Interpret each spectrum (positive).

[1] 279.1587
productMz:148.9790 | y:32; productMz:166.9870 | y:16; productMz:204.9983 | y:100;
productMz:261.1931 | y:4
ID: The ion is C16H23O4+. This scan alone may not settle the call. Some main peaks are unassigned, so the spectrum may be mixed. Observed at 11.6 min.

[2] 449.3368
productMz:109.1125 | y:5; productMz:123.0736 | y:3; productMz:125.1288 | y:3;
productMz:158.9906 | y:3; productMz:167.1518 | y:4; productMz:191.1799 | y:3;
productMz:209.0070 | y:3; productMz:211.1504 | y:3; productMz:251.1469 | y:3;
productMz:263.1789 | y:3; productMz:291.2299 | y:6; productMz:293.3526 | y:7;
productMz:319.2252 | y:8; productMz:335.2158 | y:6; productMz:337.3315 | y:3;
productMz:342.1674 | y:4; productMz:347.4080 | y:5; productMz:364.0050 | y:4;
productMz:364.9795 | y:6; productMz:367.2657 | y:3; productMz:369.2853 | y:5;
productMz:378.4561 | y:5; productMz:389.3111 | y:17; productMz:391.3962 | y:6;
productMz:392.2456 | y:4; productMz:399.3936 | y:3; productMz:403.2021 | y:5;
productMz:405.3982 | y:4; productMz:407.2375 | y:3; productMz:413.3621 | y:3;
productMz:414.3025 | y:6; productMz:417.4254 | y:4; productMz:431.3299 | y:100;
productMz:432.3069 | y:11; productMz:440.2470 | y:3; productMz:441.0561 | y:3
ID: Tentative composition C26H45N2O4+. Observed at 11.7 min.

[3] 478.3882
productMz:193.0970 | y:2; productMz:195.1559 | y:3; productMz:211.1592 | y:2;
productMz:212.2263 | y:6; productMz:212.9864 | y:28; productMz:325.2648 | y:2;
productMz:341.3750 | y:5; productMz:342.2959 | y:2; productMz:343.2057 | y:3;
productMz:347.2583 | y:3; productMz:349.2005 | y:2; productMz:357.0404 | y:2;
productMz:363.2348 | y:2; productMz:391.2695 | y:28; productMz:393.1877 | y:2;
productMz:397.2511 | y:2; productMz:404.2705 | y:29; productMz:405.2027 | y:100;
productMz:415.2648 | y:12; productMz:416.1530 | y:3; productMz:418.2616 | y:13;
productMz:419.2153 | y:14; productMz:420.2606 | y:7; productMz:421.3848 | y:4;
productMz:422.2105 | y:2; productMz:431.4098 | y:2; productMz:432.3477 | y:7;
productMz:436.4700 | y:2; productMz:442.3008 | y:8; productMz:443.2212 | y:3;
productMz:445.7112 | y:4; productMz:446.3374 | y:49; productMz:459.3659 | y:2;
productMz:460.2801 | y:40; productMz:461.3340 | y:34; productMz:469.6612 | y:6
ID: Tentative composition C29H52NO4+. Some main peaks are unassigned, so the spectrum may be mixed. Observed at 11.7 min.

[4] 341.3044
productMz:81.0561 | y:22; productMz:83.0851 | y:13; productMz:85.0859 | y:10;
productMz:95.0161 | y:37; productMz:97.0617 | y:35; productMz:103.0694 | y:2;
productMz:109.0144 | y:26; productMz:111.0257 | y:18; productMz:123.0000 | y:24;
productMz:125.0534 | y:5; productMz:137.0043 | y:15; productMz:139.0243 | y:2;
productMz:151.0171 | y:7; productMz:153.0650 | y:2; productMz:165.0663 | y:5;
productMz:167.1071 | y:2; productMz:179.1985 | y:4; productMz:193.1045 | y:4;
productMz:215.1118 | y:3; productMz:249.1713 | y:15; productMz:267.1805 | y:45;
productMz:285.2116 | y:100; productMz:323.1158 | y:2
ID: Tentative composition C21H41O3+. This scan alone may not settle the call. Some main peaks are unassigned, so the spectrum may be mixed. Observed at 11.7 min.

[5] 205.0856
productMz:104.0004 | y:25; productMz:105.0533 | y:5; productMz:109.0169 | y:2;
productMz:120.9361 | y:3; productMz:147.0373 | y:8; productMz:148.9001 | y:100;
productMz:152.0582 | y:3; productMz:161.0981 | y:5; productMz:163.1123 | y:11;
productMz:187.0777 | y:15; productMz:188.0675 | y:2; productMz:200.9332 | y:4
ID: Tentative composition C12H13O3+. This scan alone may not settle the call. Some main peaks are unassigned, so the spectrum may be mixed. Observed at 11.9 min.

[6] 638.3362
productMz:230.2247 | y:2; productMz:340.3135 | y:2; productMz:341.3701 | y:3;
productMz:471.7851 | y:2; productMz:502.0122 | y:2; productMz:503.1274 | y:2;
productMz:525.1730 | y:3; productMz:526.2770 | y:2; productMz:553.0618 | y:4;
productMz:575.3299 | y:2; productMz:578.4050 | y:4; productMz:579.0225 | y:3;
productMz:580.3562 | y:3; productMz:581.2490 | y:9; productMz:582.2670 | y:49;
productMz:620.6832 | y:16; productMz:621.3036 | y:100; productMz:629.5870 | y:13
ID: Tentative composition C33H54NO7P2+. This ion alone may not settle the call. Observed at 12.1 min.

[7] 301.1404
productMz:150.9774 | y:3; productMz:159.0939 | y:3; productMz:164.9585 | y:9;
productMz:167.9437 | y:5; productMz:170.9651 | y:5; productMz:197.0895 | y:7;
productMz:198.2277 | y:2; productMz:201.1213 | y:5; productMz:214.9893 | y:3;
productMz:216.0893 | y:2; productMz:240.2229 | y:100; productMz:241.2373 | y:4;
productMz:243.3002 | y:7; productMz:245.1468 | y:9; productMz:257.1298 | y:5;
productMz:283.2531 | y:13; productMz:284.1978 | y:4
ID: The ion is C16H22NaO4+. This scan alone may not settle the call. Observed at 12.1 min.

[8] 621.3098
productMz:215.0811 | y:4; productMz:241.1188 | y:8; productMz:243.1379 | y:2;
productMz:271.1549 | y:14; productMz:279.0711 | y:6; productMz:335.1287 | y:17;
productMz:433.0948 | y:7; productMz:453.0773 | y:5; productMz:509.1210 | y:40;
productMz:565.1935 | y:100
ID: The ion is C33H51O7P2+. This scan alone may not settle the call. Some main peaks are unassigned, so the spectrum may be mixed. Observed at 12.2 min.

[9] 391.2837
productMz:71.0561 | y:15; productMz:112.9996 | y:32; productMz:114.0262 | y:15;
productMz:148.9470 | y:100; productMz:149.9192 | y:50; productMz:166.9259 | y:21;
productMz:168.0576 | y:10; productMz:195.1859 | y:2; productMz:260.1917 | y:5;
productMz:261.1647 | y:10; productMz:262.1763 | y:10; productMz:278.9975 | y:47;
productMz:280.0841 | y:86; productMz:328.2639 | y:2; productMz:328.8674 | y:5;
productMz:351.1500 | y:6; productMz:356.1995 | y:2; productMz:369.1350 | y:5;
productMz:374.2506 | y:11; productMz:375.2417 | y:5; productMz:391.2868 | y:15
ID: Tentative composition C24H39O4+. This scan alone may not settle the call. Some main peaks are unassigned, so the spectrum may be mixed. Observed at 12.2 min.

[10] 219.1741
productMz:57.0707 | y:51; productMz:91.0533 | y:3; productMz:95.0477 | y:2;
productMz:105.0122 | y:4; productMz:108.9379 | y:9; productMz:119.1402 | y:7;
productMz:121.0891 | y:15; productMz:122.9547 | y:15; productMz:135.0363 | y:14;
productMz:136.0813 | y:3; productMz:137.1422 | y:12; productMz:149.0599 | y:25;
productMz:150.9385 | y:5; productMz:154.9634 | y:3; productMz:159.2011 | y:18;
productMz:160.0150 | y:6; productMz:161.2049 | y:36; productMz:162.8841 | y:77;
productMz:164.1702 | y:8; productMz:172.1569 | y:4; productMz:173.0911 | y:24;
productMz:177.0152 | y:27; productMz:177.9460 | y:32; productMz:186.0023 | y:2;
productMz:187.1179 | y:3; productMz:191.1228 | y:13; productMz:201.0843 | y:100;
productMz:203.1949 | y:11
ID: Tentative composition C15H23O+. This spectrum alone may not be enough to confirm it. Some main peaks are unassigned, so the spectrum may be mixed. Observed at 12.4 min.

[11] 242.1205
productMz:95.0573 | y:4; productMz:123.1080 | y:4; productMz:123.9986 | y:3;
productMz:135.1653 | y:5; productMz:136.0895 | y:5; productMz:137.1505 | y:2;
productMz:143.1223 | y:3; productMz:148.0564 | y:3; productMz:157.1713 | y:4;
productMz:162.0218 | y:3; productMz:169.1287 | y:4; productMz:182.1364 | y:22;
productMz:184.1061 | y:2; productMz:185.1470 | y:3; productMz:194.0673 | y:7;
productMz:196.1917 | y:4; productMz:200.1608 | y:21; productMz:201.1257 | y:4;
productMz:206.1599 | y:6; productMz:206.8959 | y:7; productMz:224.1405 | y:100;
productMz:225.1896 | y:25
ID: Tentative composition C12H20NO2S+. This scan alone may not settle the call. Some main peaks are unassigned, so the spectrum may be mixed. Observed at 12.5 min.

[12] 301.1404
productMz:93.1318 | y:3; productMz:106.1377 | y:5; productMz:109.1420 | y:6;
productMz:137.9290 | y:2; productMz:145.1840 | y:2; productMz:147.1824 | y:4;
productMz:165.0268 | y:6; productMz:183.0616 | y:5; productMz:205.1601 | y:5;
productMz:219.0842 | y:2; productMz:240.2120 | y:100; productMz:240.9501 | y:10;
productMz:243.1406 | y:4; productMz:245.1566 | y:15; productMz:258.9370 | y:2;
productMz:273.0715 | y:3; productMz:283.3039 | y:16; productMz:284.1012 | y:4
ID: Tentative composition C16H22NaO4+. This scan alone may not settle the call. Observed at 12.7 min.

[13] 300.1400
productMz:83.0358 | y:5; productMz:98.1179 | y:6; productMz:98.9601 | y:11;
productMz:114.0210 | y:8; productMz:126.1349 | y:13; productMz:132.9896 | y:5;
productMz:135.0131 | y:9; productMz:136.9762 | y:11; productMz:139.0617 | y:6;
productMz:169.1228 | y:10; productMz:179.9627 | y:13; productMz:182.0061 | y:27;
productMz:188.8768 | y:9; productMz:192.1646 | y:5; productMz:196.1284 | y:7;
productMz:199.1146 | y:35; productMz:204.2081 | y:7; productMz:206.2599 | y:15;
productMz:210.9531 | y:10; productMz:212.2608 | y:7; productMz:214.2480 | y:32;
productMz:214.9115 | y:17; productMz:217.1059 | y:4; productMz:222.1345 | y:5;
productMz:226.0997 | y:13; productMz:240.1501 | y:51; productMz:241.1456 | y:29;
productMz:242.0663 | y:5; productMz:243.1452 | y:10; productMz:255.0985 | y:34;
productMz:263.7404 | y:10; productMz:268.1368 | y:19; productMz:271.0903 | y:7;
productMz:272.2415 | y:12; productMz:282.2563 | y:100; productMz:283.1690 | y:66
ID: Low-mass fragments fit 169.1228 C10H17O2+, 139.0617 C5H7N4O+. No formula scored well. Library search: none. Observed at 12.8 min.

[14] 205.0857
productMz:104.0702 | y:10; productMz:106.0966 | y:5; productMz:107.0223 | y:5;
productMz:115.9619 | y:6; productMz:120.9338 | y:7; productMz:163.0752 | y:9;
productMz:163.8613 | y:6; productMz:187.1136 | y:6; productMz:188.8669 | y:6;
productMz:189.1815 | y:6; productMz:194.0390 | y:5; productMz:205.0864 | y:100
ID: Tentative composition C12H13O3+. This scan alone may not settle the call. Observed at 12.9 min.

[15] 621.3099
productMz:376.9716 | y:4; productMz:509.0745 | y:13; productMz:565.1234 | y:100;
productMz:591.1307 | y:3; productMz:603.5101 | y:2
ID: The ion is C33H51O7P2+. This scan alone may not settle the call. Some main peaks are unassigned, so the spectrum may be mixed. Observed at 12.9 min.

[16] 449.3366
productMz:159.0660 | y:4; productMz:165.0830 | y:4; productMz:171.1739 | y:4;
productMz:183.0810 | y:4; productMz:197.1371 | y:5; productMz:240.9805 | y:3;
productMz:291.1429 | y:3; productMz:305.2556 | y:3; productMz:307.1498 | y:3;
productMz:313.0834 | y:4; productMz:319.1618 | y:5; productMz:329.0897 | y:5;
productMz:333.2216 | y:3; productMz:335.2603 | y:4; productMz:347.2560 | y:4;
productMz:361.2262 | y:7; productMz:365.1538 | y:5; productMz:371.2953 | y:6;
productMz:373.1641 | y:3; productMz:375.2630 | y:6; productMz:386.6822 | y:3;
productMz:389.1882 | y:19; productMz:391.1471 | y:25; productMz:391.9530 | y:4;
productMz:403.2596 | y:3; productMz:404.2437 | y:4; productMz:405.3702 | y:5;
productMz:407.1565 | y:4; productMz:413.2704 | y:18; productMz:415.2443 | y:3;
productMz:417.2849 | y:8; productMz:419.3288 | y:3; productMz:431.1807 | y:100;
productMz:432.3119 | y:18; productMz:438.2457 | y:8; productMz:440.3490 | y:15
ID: Tentative composition C26H45N2O4+. This scan alone may not settle the call. Some main peaks are unassigned, so the spectrum may be mixed. Observed at 13.1 min.

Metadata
Sample origin: Homo sapiens
Mass spectrometer: LTQ Velos ETD
Run details: method: LC-MS/MS lipidomics, positive mode; clinical group: undiagnosed disease network participant (proband or relative); material: blood plasma
Data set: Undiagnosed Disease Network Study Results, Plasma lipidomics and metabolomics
